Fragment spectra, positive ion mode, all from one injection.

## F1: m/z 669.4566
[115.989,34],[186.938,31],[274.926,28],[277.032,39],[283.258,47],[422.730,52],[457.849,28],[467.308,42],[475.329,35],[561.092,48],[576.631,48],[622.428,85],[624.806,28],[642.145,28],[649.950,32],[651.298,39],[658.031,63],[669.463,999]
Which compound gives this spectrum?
Reads as multiply charged ion. This ion alone may not settle the call. The spectrum may be mixed. tR 721 s. Energy setting: 15.

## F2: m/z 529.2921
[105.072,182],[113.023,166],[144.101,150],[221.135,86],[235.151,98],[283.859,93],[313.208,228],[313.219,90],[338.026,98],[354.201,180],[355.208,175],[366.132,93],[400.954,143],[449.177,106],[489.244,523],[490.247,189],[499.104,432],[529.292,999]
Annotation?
Not annotated. tR 424 s. Energy setting: 15.

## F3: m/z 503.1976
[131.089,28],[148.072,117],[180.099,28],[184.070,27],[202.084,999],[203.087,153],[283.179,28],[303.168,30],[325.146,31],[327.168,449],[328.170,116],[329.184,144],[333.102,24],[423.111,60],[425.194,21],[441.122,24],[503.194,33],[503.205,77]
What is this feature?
Precursor loses C6H8O6 to 327.168. Ranked ion formulas (unconfirmed): C30H28N2NaO4+ (94% of fragment height). tR 363 s. Energy setting: 15.

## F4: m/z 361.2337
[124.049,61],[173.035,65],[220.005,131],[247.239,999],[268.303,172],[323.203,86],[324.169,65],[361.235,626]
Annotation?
Ranked ion formulas (unconfirmed): C17H33N2O6+ (53% of fragment height). tR 527 s. Energy setting: 15.

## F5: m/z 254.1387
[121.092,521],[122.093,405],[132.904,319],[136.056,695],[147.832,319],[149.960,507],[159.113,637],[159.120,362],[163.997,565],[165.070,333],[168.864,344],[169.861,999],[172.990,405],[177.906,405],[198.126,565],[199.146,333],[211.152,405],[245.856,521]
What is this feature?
Tentative composition C13H20NO4+. This ion alone may not settle the call. Much of the strong signal is not assigned to this ion. tR 351 s. Energy setting: 15.

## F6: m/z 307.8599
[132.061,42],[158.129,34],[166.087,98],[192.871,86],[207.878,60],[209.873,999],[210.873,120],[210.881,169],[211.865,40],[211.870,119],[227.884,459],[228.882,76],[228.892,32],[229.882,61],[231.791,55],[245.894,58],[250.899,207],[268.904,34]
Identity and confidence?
Reads as inorganic or metal-containing ion. tR 22 s. Energy setting: 15.

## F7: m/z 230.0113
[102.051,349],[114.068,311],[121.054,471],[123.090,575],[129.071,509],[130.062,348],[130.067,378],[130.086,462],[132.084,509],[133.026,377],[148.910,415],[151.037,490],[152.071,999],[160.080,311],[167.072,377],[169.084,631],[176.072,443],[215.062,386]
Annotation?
Unknown. tR 110 s. Energy setting: 15.

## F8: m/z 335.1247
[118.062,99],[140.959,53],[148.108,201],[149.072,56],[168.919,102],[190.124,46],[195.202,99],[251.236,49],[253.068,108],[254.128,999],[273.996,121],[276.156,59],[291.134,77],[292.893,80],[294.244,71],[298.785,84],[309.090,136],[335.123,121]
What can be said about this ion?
Ranked ion formulas (unconfirmed): C14H24O7P+ (46% of fragment height); C16H19N2O6+ (42% of fragment height). tR 534 s. Energy setting: 15.

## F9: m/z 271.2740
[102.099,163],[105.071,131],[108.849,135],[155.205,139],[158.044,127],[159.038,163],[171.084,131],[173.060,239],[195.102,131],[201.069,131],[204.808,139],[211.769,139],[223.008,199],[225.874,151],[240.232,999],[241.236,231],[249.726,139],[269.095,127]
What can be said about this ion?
Tentative composition C16H35N2O+. This ion alone may not settle the call. Much of the strong signal is not assigned to this ion. tR 438 s. Energy setting: 15.

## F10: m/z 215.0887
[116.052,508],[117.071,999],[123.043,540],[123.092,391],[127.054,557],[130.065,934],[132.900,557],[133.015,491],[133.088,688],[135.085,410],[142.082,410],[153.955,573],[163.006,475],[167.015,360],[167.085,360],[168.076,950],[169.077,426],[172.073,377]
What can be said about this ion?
Precursor loses CH4S to 167.085. Low-mass fragments fit 123.092 C7H11N2+, 117.071 C9H9+. tR 125 s. Energy setting: 15.

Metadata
Acquired on: Waters SYNAPT G2-S
